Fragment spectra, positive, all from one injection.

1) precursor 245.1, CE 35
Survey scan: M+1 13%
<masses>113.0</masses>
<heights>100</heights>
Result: Ion formula probably C9H13N2O6+. This scan alone may not settle the call. tR 11.5 min.

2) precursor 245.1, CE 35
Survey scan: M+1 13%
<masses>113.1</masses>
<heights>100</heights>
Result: The ion is C9H13N2O6+. This scan alone may not settle the call. tR 11.6 min.

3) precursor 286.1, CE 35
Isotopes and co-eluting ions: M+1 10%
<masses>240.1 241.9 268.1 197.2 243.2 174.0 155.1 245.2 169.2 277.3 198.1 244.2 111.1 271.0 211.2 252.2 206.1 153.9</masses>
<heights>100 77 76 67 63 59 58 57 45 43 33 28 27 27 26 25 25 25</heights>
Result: Ion formula probably C11H16N3O6+. This ion alone may not settle the call. tR 11.6 min.

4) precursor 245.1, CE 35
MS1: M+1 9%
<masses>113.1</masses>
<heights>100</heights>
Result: The ion is C9H13N2O6+. This scan alone may not settle the call. tR 11.6 min.

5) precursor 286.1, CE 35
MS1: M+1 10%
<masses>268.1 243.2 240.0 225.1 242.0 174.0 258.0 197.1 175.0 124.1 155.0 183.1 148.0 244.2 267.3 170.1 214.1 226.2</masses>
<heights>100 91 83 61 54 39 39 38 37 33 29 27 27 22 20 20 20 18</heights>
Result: Ion formula probably C11H16N3O6+. This ion alone may not settle the call. tR 11.6 min.

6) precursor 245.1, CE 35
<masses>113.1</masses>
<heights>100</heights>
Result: The ion is C9H13N2O6+. This scan alone may not settle the call. tR 11.6 min.

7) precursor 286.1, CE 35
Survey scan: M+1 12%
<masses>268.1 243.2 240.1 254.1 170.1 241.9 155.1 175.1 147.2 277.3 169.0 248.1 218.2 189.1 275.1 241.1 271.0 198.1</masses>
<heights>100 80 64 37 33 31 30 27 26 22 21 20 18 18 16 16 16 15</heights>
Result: Ion formula probably C11H16N3O6+. This ion alone may not settle the call. tR 11.7 min.

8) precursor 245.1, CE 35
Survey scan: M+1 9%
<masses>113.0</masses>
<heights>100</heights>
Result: The ion is C9H13N2O6+. This scan alone may not settle the call. tR 11.7 min.

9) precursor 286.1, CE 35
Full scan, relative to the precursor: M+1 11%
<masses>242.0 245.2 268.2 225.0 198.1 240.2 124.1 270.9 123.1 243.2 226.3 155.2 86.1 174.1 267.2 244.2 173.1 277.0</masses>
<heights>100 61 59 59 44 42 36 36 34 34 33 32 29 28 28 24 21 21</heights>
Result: Ion formula probably C11H16N3O6+. This ion alone may not settle the call. tR 11.7 min.

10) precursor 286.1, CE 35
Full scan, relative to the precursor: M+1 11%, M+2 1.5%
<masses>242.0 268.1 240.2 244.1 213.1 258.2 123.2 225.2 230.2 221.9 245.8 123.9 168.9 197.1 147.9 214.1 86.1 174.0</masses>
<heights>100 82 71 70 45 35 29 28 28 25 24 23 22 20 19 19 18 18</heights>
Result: Ion formula probably C11H16N3O6+. This ion alone may not settle the call. tR 11.7 min.

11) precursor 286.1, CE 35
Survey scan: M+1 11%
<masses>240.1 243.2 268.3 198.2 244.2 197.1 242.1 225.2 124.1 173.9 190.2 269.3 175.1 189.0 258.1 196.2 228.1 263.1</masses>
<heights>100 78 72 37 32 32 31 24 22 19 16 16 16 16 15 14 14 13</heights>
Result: Ion formula probably C11H16N3O6+. This ion alone may not settle the call. tR 11.7 min.

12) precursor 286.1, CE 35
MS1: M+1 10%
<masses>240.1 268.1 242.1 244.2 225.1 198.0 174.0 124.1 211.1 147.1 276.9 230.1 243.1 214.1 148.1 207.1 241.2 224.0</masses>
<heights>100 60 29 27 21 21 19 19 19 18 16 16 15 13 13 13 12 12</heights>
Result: Ion formula probably C11H16N3O6+. This ion alone may not settle the call. tR 11.8 min.

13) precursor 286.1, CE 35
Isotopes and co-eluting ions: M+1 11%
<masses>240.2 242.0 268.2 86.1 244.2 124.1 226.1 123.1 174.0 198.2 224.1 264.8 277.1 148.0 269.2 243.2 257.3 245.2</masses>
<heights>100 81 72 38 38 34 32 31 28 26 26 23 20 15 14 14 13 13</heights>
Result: Ion formula probably C11H16N3O6+. This ion alone may not settle the call. tR 11.8 min.

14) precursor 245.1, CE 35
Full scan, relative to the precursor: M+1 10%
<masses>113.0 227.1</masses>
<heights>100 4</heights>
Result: Ion formula probably C9H13N2O6+. This scan alone may not settle the call. tR 11.8 min.

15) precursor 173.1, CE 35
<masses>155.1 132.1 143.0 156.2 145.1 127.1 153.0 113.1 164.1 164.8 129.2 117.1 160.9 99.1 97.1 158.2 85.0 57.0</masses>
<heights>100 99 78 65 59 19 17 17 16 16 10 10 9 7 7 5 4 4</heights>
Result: Ion formula probably C8H17N2O2+. This ion alone may not settle the call. tR 11.8 min.

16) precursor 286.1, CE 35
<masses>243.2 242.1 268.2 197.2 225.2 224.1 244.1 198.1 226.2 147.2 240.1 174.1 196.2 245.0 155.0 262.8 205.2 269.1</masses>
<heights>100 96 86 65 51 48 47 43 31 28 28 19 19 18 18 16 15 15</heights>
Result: Ion formula probably C11H16N3O6+. This ion alone may not settle the call. tR 11.9 min.

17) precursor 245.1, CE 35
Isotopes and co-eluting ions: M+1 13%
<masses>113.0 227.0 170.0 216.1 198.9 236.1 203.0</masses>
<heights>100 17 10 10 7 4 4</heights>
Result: Ion formula probably C9H13N2O6+. This scan alone may not settle the call. tR 11.9 min.

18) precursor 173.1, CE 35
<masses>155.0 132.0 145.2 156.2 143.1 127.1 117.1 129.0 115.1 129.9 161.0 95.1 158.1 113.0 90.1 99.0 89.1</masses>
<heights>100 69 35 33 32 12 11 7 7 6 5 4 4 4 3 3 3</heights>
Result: Ion formula probably C8H17N2O2+. This ion alone may not settle the call. tR 11.9 min.

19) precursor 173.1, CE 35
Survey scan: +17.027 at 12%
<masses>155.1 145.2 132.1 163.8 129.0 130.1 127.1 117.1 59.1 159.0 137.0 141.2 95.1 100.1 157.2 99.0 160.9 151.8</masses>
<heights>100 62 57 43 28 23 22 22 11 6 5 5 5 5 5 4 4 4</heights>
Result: Ion formula probably C8H17N2O2+. This ion alone may not settle the call. tR 11.9 min.

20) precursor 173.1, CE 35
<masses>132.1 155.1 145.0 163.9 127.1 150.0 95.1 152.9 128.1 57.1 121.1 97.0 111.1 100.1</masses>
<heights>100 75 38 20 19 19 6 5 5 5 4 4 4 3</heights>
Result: Ion formula probably C8H17N2O2+. This ion alone may not settle the call. tR 12.3 min.

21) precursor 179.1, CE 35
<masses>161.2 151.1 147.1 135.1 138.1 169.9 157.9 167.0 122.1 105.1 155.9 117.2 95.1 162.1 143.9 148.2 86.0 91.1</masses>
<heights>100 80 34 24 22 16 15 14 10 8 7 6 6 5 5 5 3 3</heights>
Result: Ion formula probably C10H15N2O+. The call may need more than this one scan. tR 12.4 min.

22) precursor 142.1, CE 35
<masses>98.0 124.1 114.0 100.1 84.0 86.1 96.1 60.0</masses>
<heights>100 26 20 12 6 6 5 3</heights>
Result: The ion is C6H12N3O+. This scan alone may not settle the call. tR 12.7 min.

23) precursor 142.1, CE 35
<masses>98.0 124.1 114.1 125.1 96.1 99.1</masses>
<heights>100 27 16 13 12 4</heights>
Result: The ion is C6H12N3O+. This scan alone may not settle the call. tR 12.7 min.

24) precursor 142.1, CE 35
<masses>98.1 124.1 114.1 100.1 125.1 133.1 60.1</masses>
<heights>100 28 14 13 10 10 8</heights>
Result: Ion formula probably C6H12N3O+. This scan alone may not settle the call. tR 12.7 min.

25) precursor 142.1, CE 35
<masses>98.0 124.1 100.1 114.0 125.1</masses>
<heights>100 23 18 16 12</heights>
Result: Ion formula probably C6H12N3O+. This scan alone may not settle the call. tR 12.8 min.

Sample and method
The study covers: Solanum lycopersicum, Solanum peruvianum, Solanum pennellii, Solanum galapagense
MS platform: LTQ-FT (Thermo Fisher Scientific)
Sample: organism: Solanum peruvianum; cultivar: LA3858; tissue: fruit
Data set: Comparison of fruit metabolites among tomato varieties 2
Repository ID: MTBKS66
